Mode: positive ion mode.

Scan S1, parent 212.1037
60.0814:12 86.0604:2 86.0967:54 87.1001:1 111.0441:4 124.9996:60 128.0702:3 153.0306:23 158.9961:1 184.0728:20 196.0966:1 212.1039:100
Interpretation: Neutral losses: C2H4 to 184.0728, C3H9N to 153.0306. [M]+ of C7H19NO4P, probably 2-[ethoxy(hydroxy)phosphoryl]oxyethyl-trimethylazanium, CCOP(=O)(O)OCC[N+](C)(C)C. Confidence 0.79. Retention 1.4 min.
Structure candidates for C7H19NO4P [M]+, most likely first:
  2-[ethoxy(hydroxy)phosphoryl]oxyethyl-trimethylazanium, CCOP(=O)(O)OCC[N+](C)(C)C 79%
  something else 21%

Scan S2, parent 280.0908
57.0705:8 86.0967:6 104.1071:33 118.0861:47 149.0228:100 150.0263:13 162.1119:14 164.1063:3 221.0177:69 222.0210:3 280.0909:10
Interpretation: Neutral losses: C3H9N to 221.0177. Main product ions: 221.0177 C5H11NaO6P+, 162.1119 C7H16NO3+, 118.0861 C5H12NO2+, 104.1071 C5H14NO+. [M+Na]+ of C8H20NO6P, probably Glycero-3-phosphocholine, C[N+](C)(C)CCOP(=O)([O-])OCC(O)CO. Class: Glycerophospholipids. Confidence 0.88. Retention 1.5 min.
Structure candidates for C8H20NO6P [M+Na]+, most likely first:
  Glycero-3-phosphocholine, C[N+](C)(C)CCOP(=O)([O-])OCC(O)CO 88%
  beta-glycerylphosphocholine, C[N+](C)(C)CCOP(=O)([O-])OC(CO)CO 4%
  something else 8%

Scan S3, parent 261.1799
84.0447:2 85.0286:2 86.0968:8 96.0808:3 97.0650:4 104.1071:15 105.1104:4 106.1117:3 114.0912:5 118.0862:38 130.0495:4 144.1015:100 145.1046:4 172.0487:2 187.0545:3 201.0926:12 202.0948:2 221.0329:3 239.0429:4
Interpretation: Fragment formulas: 144.1015 C7H14NO2+, 118.0862 C5H12NO2+, 104.1071 C5H14NO+. Tentative composition C12H25N2O4+. Confidence 0.51. Retention 1.5 min.

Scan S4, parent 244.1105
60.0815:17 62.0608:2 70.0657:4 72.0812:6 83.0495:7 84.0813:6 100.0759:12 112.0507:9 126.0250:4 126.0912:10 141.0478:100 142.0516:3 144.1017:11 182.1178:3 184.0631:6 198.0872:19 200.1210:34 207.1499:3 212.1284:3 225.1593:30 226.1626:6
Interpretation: Neutral losses: CO2 to 200.1210. Tentatively S-methyl-ergothioneine, CSc1ncc(CC(C(=O)[O-])[N+](C)(C)C)[nH]1 (C10H17N3O2S, [M+H]+). Class: Carboxylic acids and derivatives. Confidence 0.66. Retention 1.5 min.
Structure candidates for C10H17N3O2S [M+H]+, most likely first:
  S-methyl-ergothioneine, CSc1ncc(CC(C(=O)[O-])[N+](C)(C)C)[nH]1 66%
  something else 34%

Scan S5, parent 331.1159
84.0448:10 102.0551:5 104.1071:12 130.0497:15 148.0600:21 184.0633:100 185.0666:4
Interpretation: Fragments with one fitting formula: 130.0497 C5H8NO3+, 104.1071 C5H14NO+, 84.0448 C4H6NO+. Retention 1.5 min.

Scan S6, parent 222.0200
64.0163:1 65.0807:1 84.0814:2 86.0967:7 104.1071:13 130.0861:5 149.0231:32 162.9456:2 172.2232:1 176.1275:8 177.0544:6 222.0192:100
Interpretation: Not annotated. Retention 1.5 min.

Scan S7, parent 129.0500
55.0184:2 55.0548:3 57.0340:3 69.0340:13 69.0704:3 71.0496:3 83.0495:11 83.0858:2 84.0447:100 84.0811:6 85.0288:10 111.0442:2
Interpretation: No annotation. Retention 1.5 min.

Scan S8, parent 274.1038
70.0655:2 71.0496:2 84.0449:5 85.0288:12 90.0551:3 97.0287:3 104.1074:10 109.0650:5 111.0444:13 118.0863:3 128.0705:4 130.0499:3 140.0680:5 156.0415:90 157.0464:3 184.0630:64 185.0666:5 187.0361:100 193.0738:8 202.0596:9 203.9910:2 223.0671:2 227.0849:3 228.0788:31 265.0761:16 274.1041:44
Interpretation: Tentative composition C13H17NNaO4+. This scan alone may not settle the call. Confidence 0.75. Retention 1.5 min.
Structure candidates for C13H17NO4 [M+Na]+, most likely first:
  2-hydroxy-3-methoxy-5-(morpholin-4-ylmethyl)benzaldehyde, COc1cc(CN2CCOCC2)cc(C=O)c1O 14%
  methyl 2-hydroxy-5-(morpholin-4-ylmethyl)benzoate, COC(=O)c1cc(CN2CCOCC2)ccc1O 3%
  something else 83%

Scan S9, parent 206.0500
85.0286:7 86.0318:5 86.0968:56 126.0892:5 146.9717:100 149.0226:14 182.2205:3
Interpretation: Fragments with one fitting formula: 86.0968 C5H12N+, 85.0286 C4H5O2+. Retention 1.5 min.

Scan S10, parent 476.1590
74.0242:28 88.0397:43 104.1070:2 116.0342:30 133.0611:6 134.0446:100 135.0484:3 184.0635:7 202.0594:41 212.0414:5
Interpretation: Fragments with one fitting formula: 116.0342 C4H6NO3+, 88.0397 C3H6NO2+, 74.0242 C2H4NO2+. Retention 1.5 min.

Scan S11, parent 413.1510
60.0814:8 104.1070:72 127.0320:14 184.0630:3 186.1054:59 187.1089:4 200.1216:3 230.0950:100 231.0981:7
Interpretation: The ion is C16H26N2NaO9+. Another ion of the same compound would help confirm this. Retention 1.6 min.

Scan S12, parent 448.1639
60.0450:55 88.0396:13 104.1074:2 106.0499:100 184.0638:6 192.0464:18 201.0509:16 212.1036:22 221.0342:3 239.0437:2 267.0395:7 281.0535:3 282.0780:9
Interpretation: Fragments with one fitting formula: 106.0499 C3H8NO3+, 88.0396 C3H6NO2+, 60.0450 C2H6NO+. Retention 1.6 min.

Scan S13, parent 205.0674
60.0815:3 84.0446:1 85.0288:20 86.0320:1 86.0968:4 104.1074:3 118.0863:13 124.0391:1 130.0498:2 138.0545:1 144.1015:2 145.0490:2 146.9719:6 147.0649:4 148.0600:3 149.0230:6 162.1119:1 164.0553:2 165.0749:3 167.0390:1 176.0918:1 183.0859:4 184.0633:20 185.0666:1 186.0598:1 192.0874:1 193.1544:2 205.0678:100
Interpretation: Fragments with one fitting formula: 130.0498 C5H8NO3+. Retention 1.6 min.

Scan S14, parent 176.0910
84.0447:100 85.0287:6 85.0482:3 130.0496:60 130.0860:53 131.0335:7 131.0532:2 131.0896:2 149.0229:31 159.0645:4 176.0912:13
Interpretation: Neutral losses: CH2O2 to 130.0860, C2H6O to 130.0496. Fragments: 130.0496 C5H8NO3+, 84.0447 C4H6NO+. [M+H]+ of C7H13NO4, probably Poly(gamma-ethyl L-glutamate), CCOC(=O)CCC(N)C(=O)O. Class: Carboxylic acids and derivatives. Confidence 0.76. Retention 1.6 min.
Structure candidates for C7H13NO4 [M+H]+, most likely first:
  Poly(gamma-ethyl L-glutamate), CCOC(=O)CCC(N)C(=O)O 76%
  something else 24%

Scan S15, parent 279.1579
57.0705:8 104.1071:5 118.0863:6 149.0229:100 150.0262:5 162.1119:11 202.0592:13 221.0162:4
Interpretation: Ion C16H23O4+, likely [M+H]+ of C16H22O4; structure open. Class: Benzene and substituted derivatives. This scan alone may not settle the call. Confidence 0.74. Retention 1.6 min.
Structure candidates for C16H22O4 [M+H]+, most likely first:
  Dibutyl phthalate, CCCCOC(=O)c1ccccc1C(=O)OCCCC 30%
  Diisobutyl phthalate, CC(C)COC(=O)c1ccccc1C(=O)OCC(C)C 6%
  MEHP, CCCCC(CC)COC(=O)c1ccccc1C(=O)O 4%
  Octyl hydrogen phthalate, CCCCCCCCOC(=O)c1ccccc1C(=O)O 3%
  something else 57%

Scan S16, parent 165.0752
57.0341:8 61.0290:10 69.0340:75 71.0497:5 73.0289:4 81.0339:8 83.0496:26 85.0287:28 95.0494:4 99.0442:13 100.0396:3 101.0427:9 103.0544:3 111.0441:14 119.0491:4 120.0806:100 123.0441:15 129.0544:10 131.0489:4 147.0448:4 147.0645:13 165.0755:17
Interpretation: Neutral losses: H2O to 147.0645, 2 H2O to 129.0544, 3 H2O to 111.0441. Fragments with one fitting formula: 99.0442 C5H7O2+, 61.0290 C2H5O2+, 57.0341 C3H5O+. Retention 1.6 min.

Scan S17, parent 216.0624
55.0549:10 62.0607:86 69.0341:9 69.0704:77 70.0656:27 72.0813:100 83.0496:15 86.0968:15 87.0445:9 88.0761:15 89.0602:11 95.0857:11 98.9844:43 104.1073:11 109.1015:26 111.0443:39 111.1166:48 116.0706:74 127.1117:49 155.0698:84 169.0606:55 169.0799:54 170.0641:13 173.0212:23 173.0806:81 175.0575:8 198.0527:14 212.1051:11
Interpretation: Neutral losses: H2O to 198.0527. Peaks explained: 72.0813 C4H10N+, 62.0607 C2H8NO+. [M+H]+ of C5H14NO6P, probably glycerol-3-phosphoethanolamine, NCCOP(=O)(O)OCC(O)CO. Confidence 0.82. Retention 1.6 min.
Structure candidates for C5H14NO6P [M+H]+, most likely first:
  glycerol-3-phosphoethanolamine, NCCOP(=O)(O)OCC(O)CO 82%
  something else 18%

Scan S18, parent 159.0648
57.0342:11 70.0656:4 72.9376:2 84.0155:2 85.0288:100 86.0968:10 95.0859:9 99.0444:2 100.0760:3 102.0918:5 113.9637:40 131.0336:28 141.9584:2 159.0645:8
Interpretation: Neutral losses: C2H4 to 131.0336. Fragments with one fitting formula: 85.0288 C4H5O2+, 57.0342 C3H5O+. Retention 1.6 min.

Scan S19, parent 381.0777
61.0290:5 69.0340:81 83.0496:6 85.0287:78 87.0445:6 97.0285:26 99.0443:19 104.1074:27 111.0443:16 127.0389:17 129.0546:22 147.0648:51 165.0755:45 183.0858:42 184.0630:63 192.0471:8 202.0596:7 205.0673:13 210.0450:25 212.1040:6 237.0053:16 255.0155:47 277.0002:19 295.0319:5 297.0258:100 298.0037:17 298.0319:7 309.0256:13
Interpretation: Fragments with one fitting formula: 104.1074 C5H14NO+, 85.0287 C4H5O2+, 69.0340 C4H5O+. Formula candidates: C13H21N2O7S2+ (score 0.11, explains 87%). Retention 1.7 min.

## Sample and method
The study covers: Bacteria, Fungi
Instrument: Q Exactive Plus
Setting: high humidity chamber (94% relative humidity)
Material: building material coupon swab
Dataset: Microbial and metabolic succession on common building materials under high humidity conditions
